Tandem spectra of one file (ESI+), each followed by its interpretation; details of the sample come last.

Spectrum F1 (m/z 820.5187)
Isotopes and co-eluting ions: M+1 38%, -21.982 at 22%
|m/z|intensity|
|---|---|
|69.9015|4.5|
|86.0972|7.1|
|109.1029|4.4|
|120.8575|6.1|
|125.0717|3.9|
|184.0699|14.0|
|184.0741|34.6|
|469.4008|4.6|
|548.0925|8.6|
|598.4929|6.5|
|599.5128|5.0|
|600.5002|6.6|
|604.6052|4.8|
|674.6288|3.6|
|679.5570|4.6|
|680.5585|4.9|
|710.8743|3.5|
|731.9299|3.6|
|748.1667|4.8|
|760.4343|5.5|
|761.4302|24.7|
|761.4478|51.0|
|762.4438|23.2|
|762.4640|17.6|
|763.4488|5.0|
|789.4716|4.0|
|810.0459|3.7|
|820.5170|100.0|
No confident match or formula. Retention time: 765 s. Collision energy 15.

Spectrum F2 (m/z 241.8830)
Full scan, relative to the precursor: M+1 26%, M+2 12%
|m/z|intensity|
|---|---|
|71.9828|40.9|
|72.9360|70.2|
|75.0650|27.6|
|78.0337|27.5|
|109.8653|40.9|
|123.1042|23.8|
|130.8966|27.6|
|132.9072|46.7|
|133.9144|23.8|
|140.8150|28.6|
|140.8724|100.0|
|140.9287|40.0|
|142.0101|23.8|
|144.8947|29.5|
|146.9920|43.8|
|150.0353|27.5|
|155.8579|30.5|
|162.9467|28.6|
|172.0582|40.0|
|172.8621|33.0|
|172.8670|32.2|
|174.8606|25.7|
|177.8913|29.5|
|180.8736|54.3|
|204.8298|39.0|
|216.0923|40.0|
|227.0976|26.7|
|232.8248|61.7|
Unknown. Retention time: 824 s. Collision energy 15.

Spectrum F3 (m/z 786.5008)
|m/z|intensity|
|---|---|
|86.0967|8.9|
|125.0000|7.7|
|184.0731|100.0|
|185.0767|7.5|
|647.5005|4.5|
The ion is C43H74NNaO8P+. This scan alone may not settle the call. Confidence 0.93. The spectrum may be mixed. Retention time: 809 s. Collision energy 15.
Fragment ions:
86.0967 = C5H12N+

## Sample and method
Mass spectrometer: Waters SYNAPT G2-S
